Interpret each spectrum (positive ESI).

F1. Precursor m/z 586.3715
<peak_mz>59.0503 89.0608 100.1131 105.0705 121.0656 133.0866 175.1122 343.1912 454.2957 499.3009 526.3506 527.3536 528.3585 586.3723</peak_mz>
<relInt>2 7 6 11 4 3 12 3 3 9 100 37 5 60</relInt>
<ann>"" "" "C6H14N+" "C8H9+" "" "" "C12H15O+" "" "" "" "C30H49NNaO5+ (loss of C2H4O2)" "" "" "precursor"</ann>
Call: Best ion formula, uncertain: C32H53NNaO7+. Estimated probability 0.61. Eluted at 786 s.

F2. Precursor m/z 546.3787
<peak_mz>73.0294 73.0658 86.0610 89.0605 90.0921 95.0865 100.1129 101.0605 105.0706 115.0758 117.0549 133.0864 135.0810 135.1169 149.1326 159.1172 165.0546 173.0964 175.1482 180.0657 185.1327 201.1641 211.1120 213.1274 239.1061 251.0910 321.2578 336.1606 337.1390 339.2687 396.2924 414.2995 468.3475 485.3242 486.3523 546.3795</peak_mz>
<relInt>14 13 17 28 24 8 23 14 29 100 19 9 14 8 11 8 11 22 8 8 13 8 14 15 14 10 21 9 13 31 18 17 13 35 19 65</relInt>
<ann>"C3H5O2+" "C4H9O+" "C4H8NO+" "" "C4H12NO+" "C7H11+" "C6H14N+" "C5H9O2+" "C8H9+" "C6H11O2+" "C5H9O3+" "" "" "C10H15+" "C11H17+" "C12H15+" "C9H9O3+" "C12H13O+" "C13H19+" "C9H10NO3+" "C14H17+" "C15H21+" "C15H15O+" "C15H17O+" "C16H15O2+" "C13H15O5+" "C24H33+" "" "" "C24H35O+" "C26H38NO2+" "" "C30H46NO3+ (loss of C2H6O3)" "" "" "precursor"</ann>
Call: Best ion formula, uncertain: C32H52NO6+. Estimated probability 0.78. Eluted at 787 s.

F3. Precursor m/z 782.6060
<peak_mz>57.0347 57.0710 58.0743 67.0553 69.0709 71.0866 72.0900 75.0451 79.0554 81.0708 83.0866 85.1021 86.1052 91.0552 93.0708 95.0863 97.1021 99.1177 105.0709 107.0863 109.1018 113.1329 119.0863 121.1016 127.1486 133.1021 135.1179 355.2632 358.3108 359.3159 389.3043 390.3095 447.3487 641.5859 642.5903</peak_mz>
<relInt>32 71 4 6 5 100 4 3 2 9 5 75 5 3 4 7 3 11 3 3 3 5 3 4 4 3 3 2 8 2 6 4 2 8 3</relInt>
<ann>"C3H5O+" "C4H9+" "" "C5H7+" "C5H9+" "C5H11+" "" "" "" "C6H9+" "C6H11+" "C6H13+" "" "" "C7H9+" "C7H11+" "" "C7H15+" "" "" "" "C8H17+" "" "" "" "" "" "" "C24H40NO+" "" "C25H41O3+" "" "" "C43H77O3+" ""</ann>
Call: Best ion formula, uncertain: C45H85NO7P+. Estimated probability 0.78. Eluted at 789 s.

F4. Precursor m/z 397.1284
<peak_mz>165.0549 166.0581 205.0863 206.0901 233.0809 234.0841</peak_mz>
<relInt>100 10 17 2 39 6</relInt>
<ann>"C9H9O3+" "" "C12H13O3+" "" "C13H13O4+" ""</ann>
Call: C22H21O7+; most likely C22H20O7 as [M+H]+. No structure assigned. Estimated probability 0.78. Eluted at 789 s.
Possible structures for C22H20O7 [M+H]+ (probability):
0.10 CC=CC1=CC2=CC(=O)C(C)(OC(=O)c3c(C)cc(O)cc3OC)C(=O)C2=CO1
0.90 something else

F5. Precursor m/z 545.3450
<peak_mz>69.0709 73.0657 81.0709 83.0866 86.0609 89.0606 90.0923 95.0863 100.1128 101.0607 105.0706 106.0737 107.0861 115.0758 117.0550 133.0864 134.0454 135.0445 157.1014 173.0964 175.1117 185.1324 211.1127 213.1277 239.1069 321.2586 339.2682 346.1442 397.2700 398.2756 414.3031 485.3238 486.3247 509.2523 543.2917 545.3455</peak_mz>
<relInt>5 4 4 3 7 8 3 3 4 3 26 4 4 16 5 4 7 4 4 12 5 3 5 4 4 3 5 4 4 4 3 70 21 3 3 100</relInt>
<ann>"C5H9+" "C4H9O+" "C6H9+" "C6H11+" "" "" "" "C7H11+" "" "C5H9O2+" "C8H9+" "" "C8H11+" "C6H11O2+" "C5H9O3+" "" "" "C8H7O2+" "C12H13+" "C12H13O+" "C12H15O+" "C14H17+" "C15H15O+" "C15H17O+" "C16H15O2+" "" "" "" "" "" "" "C28H46NaO5+ (loss of C2H4O2)" "" "" "" "precursor"</ann>
Call: C30H50NaO7+; most likely C30H50O7 as [M+Na]+. No structure assigned. Estimated probability 0.84. Eluted at 790 s.

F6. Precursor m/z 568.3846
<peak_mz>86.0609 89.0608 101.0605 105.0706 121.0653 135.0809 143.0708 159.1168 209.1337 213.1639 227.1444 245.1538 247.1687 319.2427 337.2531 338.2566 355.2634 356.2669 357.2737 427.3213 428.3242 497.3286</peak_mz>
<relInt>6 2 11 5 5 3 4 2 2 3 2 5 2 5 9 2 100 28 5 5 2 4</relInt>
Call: C31H54NO8+; most likely C31H50O8 as [M+NH4]+. No structure assigned. Much of the strong signal is not assigned to this ion. Eluted at 791 s.

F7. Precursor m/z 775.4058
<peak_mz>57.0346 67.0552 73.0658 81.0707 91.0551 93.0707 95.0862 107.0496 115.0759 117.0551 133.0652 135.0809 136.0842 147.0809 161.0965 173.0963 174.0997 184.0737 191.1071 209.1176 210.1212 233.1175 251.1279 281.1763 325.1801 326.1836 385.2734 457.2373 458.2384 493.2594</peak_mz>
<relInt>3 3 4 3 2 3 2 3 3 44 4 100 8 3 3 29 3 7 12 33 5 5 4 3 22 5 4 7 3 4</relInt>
<ann>"" "" "" "" "" "" "" "" "" "C5H9O3+" "" "" "" "" "" "C12H13O+" "" "" "C12H15O2+" "C12H17O3+" "" "C14H17O3+" "C14H19O4+" "" "C21H25O3+" "" "C25H37O3+" "C30H33O4+" "" "C30H37O6+"</ann>
Call: Best ion formula, uncertain: C45H59O11+. This ion alone may not settle the call. Estimated probability 0.50. Eluted at 791 s.

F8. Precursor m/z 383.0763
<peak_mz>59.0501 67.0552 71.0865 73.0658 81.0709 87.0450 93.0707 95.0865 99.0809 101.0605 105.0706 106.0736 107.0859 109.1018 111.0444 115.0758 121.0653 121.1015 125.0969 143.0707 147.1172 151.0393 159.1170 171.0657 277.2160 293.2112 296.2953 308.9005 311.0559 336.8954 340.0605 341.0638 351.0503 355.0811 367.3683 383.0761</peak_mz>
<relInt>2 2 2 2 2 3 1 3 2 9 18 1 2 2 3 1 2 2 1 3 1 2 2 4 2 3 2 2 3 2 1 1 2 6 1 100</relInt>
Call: Losses from the precursor: CH4O to 351.0503. Candidate ion formulas, none certain: C20H15O8+ (score 0.78, explains 87%). If C20H15O8+: fragments: 355.0811 C19H15O7+, 351.0503 C19H11O7+, 311.0559 C17H11O6+, 151.0393 C8H7O3+, 111.0444 C6H7O2+, 105.0706 C8H9+, 87.0450 C4H7O2+, 67.0552 C5H7+. Eluted at 792 s.

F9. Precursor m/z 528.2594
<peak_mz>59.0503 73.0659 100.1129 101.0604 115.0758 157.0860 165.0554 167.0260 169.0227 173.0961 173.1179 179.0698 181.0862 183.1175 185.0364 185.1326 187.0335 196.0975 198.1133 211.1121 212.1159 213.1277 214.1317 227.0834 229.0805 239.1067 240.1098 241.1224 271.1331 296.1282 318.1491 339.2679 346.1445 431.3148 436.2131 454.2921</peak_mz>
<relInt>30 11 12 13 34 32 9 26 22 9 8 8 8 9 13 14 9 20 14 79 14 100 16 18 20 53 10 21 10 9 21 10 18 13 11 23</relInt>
<ann>"C3H7O+" "C4H9O+" "C6H14N+" "C5H9O2+" "C6H11O2+" "C8H13O3+" "C9H9O3+" "" "" "C12H13O+" "C9H17O3+" "" "C10H13O3+" "C14H15+" "" "C14H17+" "" "C10H14NO3+" "C10H16NO3+" "C15H15O+" "" "C15H17O+" "" "" "" "C16H15O2+" "" "C16H17O2+" "C17H19O3+" "C18H18NO3+" "C21H20NO2+" "C24H35O+" "" "" "C26H30NO5+ (loss of C3H8O3)" ""</ann>
Call: Best ion formula, uncertain: C29H38NO8+. This ion alone may not settle the call. Estimated probability 0.74. Eluted at 794 s.

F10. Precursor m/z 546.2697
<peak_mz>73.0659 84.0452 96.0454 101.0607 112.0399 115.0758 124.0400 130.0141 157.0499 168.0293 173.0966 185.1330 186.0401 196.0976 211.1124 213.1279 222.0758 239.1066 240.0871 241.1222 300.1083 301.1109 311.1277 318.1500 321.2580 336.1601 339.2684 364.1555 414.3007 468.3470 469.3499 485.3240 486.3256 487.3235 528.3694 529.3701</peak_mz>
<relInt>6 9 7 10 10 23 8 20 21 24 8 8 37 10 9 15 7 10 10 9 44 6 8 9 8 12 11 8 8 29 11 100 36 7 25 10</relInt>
<ann>"C4H9O+" "C4H6NO+" "C5H6NO+" "C5H9O2+" "C5H6NO2+" "C6H11O2+" "C6H6NO2+" "C4H4NO4+" "C7H9O4+" "C7H6NO4+" "C12H13O+" "C14H17+" "C7H8NO5+" "C10H14NO3+" "C15H15O+" "C15H17O+" "C11H12NO4+" "C16H15O2+" "C11H14NO5+" "C16H17O2+" "C13H18NO7+" "" "C19H19O4+" "" "C24H33+" "C21H22NO3+" "C24H35O+" "" "C26H40NO3+" "" "" "" "" "" "" ""</ann>
Call: C29H40NO9+; most likely C29H39NO9 as [M+H]+. No structure assigned. Estimated probability 0.79. Eluted at 797 s.

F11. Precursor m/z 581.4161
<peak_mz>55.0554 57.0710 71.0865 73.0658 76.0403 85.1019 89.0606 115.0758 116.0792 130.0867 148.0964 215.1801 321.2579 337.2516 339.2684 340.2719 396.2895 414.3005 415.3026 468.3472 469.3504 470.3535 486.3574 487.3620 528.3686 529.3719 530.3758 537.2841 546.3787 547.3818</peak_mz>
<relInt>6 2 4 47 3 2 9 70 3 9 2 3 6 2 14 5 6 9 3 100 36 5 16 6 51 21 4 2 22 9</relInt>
<ann>"C4H7+" "" "C5H11+" "C4H9O+" "" "" "" "C6H11O2+" "" "C6H12NO2+" "" "" "" "" "" "" "" "" "" "C30H46NO3+" "" "" "C30H48NO4+ (loss of C2H9NO3)" "" "C32H50NO5+ (loss of 2 H2O + NH3)" "" "" "" "C32H52NO6+ (loss of H2O + NH3)" ""</ann>
Call: C32H57N2O7+; most likely C32H53NO7 as [M+NH4]+. No structure assigned. Estimated probability 0.82. Eluted at 799 s.

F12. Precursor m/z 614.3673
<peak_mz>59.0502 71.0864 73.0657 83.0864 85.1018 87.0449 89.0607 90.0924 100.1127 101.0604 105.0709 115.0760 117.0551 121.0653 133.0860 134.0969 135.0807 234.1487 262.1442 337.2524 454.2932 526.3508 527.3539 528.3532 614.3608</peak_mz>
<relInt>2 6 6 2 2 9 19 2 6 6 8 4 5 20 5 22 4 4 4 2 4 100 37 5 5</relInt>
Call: Low-mass fragments fit 134.0969 C9H12N+, 105.0709 C8H9+, 101.0604 C5H9O2+, 100.1127 C6H14N+, 89.0607 C4H9O2+, 87.0449 C4H7O2+, 73.0657 C4H9O+, 71.0864 C5H11+. Possible markers: 89.0607 (polyethylene glycol unit). Eluted at 799 s.

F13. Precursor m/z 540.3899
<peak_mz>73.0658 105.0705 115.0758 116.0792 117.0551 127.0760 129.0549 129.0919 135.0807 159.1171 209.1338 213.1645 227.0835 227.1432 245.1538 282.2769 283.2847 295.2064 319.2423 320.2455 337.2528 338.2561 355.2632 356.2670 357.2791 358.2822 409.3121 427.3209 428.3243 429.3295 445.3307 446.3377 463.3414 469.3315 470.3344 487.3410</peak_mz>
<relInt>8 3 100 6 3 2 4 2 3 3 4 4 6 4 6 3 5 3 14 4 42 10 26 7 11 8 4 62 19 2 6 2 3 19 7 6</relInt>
<ann>"C4H9O+" "" "C6H11O2+" "" "" "" "C6H9O3+" "" "" "" "" "" "" "" "C16H21O2+" "" "" "" "" "" "" "" "" "" "" "" "" "C28H43O3+" "" "" "C28H45O4+ (loss of C2H9NO3)" "" "" "C30H45O4+ (loss of H9NO3)" "" "C30H47O5+ (loss of 2 H2O + NH3)"</ann>
Call: C30H54NO7+; most likely C30H50O7 as [M+NH4]+. No structure assigned. Estimated probability 0.88. Eluted at 801 s.

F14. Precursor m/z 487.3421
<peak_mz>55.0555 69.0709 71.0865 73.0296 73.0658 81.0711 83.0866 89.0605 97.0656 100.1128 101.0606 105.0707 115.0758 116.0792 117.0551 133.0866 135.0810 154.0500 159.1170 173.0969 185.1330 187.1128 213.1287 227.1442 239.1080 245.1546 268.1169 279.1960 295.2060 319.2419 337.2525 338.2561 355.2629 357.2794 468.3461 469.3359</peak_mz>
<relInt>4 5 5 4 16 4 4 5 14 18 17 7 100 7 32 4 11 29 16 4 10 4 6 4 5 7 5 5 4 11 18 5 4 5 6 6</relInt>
<ann>"" "C5H9+" "C5H11+" "C3H5O2+" "C4H9O+" "" "" "" "C6H9O+" "" "C5H9O2+" "C8H9+" "C6H11O2+" "" "C5H9O3+" "" "" "" "C12H15+" "" "C14H17+" "" "C15H17O+" "C16H19O+" "C16H15O2+" "C16H21O2+" "" "C17H27O3+" "C21H27O+" "" "C24H33O+" "" "" "C24H37O2+" "" ""</ann>
Call: Best ion formula, uncertain: C30H47O5+. Estimated probability 0.77. Eluted at 802 s.

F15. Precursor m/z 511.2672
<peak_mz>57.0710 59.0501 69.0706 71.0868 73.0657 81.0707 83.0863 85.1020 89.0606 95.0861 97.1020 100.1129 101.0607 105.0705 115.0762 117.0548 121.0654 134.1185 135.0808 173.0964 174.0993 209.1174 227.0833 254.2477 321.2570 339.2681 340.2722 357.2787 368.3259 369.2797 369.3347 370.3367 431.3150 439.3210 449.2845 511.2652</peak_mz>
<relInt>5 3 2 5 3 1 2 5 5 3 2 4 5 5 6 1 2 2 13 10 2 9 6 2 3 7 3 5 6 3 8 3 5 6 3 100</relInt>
<ann>"C4H9+" "C3H7O+" "C5H9+" "" "C4H9O+" "C6H9+" "C6H11+" "C6H13+" "" "C7H11+" "C7H13+" "" "C5H9O2+" "C8H9+" "C6H11O2+" "C5H9O3+" "" "" "" "C12H13O+" "" "C12H17O3+" "" "" "" "" "" "" "" "C25H37O2+" "" "" "" "" "" "precursor"</ann>
Call: C28H40NaO7+; most likely C28H40O7 as [M+Na]+. No structure assigned. This ion alone may not settle the call. Estimated probability 0.90. Eluted at 802 s.

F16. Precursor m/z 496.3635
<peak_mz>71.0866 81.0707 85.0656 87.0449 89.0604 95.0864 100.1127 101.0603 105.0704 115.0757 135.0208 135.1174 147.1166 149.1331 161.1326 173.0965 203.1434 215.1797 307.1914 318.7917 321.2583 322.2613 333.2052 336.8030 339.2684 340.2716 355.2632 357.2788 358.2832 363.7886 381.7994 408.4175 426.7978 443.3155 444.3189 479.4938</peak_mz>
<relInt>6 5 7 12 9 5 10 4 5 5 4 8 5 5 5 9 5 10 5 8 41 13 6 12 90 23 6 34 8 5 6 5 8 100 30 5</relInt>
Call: [M+NH4]+ of C28H46O6; a weak lead is CCOC(=O)COC(=O)CCC(C)C1CCC2C3CCC4CC(O)CCC4(C)C3CC(O)C12C or something close to it. Much of the strong signal is not assigned to this ion. Eluted at 803 s.

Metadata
Source: Fusarium fujikuroi
Mass spectrometer: Q Exactive
Run details: medium: low-nitrogen ICI medium (6 mM NH4NO3); treatment: conditioned medium of R. solanacearum GMI1000 (ralsolamycin producer); material: culture extract
Data set: Fusarium
Keywords: Co-Culture 10% ICI 100% ICI
